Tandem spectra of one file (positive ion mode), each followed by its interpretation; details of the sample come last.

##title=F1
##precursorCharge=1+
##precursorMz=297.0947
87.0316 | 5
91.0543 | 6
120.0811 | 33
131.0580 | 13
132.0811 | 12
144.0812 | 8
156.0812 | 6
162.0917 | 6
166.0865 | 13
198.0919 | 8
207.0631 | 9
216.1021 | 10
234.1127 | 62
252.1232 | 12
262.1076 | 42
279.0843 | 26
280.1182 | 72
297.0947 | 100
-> Precursor loses H2O to 279.0843. Small ions: 166.0865 C9H12NO2+, 144.0812 C10H10N+, 132.0811 C9H10N+, 120.0811 C8H10N+, 91.0543 C7H7+. Elutes at 33 s.

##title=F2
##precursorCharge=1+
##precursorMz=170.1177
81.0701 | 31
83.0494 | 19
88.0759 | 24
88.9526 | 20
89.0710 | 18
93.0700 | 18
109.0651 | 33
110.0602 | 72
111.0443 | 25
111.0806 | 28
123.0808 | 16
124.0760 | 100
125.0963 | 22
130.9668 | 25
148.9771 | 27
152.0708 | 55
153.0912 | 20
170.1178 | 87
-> Ion C9H16NO2+, likely [M+H]+ of C9H15NO2; structure open. (p = 0.75). Elutes at 52 s.
Assigned peaks: 81.0701 = C6H9+ (loss of C3H7NO2); 83.0494 = C5H7O+ (loss of C4H9NO); 88.0759 = C4H10NO+ (loss of C5H6O); 93.0700 = C7H9+ (loss of C2H7NO2); 109.0651 = C7H9O+ (loss of C2H7NO); 110.0602 = C6H8NO+ (loss of C3H8O); 111.0443 = C6H7O2+ (loss of C3H9N); 111.0806 = C7H11O+ (loss of C2H5NO); 123.0808 = C8H11O+ (loss of CH5NO); 124.0760 = C7H10NO+ (loss of C2H6O); 125.0963 = C8H13O+ (loss of CH3NO); 153.0912 = C9H13O2+ (loss of NH3); 170.1178 = C9H16NO2+ precursor

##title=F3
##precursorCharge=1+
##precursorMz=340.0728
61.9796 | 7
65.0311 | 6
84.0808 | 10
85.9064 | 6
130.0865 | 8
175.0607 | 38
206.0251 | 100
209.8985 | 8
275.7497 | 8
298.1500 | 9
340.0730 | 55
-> Best ion formula, uncertain: C15H15N3NaO3S+. (p = 0.68). Elutes at 56 s.
Assigned peaks: 84.0808 = C5H10N+; 175.0607 = C8H10NNaO2+•; 206.0251 = C8H9NNaO2S+ (loss of C7H6N2O); 340.0730 = C15H15N3NaO3S+ precursor

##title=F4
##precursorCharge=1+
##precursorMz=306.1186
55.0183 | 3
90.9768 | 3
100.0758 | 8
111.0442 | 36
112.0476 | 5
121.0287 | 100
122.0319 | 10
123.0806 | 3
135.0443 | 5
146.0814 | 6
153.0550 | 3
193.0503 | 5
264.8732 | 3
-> Ion C12H20NO8+, likely [M+NH4]+ of C12H16O8; structure open. (p = 0.84). Elutes at 79 s.
Assigned peaks: 111.0442 = C6H7O2+ (loss of C6H13NO6); 121.0287 = C7H5O2+ (loss of C5H15NO6); 135.0443 = C8H7O2+ (loss of C4H13NO6); 193.0503 = C10H9O4+ (loss of C2H11NO4)

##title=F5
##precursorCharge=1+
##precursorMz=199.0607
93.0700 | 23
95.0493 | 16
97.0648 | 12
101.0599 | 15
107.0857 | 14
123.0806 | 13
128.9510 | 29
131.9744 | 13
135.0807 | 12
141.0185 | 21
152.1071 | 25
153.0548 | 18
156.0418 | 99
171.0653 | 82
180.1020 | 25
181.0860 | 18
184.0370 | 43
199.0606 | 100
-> Best ion formula, uncertain: C9H11O5+. (p = 0.58). Elutes at 142 s.
Assigned peaks: 93.0700 = C7H9+ (loss of C2H2O5); 95.0493 = C6H7O+ (loss of C3H4O4); 97.0648 = C6H9O+ (loss of C3H2O4); 101.0599 = C5H9O2+ (loss of C4H2O3); 141.0185 = C6H5O4+ (loss of C3H6O); 153.0548 = C8H9O3+ (loss of CH2O2); 156.0418 = C7H8O4+•; 171.0653 = C8H11O4+ (loss of CO); 184.0370 = C8H8O5+•; 199.0606 = C9H11O5+ precursor

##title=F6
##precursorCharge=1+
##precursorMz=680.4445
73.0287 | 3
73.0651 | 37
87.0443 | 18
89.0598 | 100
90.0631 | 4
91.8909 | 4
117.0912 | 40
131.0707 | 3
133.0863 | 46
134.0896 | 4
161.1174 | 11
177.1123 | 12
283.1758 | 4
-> Tentatively CCOCCOCCOCCOCCOCCOCCOCCOCCOCCOCCOCCOCCOCCOCCO (C30H62O15, [M+NH4]+). (p = 0.66). Elutes at 192 s.
Assigned peaks: 73.0651 = C4H9O+; 87.0443 = C4H7O2+; 89.0598 = C4H9O2+; 117.0912 = C6H13O2+; 133.0863 = C6H13O3+; 161.1174 = C8H17O3+; 177.1123 = C8H17O4+
Structure candidates for C30H62O15 [M+NH4]+, most likely first: 0.66 CCOCCOCCOCCOCCOCCOCCOCCOCCOCCOCCOCCOCCOCCOCCO; 0.34 other

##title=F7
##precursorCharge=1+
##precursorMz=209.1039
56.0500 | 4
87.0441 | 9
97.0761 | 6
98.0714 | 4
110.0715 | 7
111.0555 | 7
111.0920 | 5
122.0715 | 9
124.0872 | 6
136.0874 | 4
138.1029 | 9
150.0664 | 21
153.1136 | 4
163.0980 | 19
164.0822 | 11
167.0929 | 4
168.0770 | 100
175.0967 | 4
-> Best ion formula, uncertain: C9H13N4O2+. (p = 0.88). Elutes at 449 s.
Assigned peaks: 87.0441 = C4H7O2+ (loss of C5H6N4); 97.0761 = C5H9N2+ (loss of C4H4N2O2); 110.0715 = C5H8N3+ (loss of C4H5NO2); 111.0555 = C5H7N2O+ (loss of C4H6N2O); 111.0920 = C6H11N2+ (loss of C3H2N2O2); 122.0715 = C6H8N3+ (loss of C3H5NO2); 124.0872 = C6H10N3+ (loss of C3H3NO2); 136.0874 = C7H10N3+ (loss of C2H3NO2); 138.1029 = C7H12N3+ (loss of C2HNO2); 150.0664 = C7H8N3O+ (loss of C2H5NO); 163.0980 = C8H11N4+ (loss of CH2O2); 164.0822 = C8H10N3O+ (loss of CH3NO); 168.0770 = C7H10N3O2+ (loss of C2H3N)

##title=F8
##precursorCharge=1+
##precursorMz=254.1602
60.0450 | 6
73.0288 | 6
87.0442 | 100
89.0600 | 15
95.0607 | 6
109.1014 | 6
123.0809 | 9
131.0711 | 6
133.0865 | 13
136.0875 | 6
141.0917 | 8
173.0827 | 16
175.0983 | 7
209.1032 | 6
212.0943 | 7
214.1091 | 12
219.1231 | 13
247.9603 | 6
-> Best ion formula, uncertain: C10H24NO6+. (p = 0.75). Elutes at 463 s.
Assigned peaks: 60.0450 = C2H6NO+ (loss of C8H18O5); 73.0288 = C3H5O2+ (loss of C7H19NO4); 87.0442 = C4H7O2+ (loss of C6H17NO4); 89.0600 = C4H9O2+ (loss of C6H15NO4); 109.1014 = C8H13+ (loss of C2H11NO6); 123.0809 = C8H11O+ (loss of C2H13NO5); 131.0711 = C6H11O3+ (loss of C4H13NO3); 133.0865 = C6H13O3+ (loss of C4H11NO3); 141.0917 = C8H13O2+ (loss of C2H11NO4); 209.1032 = C8H17O6+ (loss of C2H7N); 219.1231 = C10H19O5+ (loss of H2O + NH3)

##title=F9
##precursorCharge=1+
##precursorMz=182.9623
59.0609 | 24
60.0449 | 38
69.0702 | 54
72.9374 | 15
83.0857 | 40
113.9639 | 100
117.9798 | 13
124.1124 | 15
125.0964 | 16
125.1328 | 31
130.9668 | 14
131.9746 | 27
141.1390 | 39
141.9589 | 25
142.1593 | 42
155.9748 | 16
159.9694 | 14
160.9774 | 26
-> No confident match or formula. Elutes at 495 s.

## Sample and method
Source: Homo sapiens
Mass spectrometer: Q Exactive
Study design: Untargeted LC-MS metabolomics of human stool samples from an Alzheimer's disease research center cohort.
Material: stool
Dataset: U19 Stanford ADRC Samples
Tags: metabolomics, stool samples
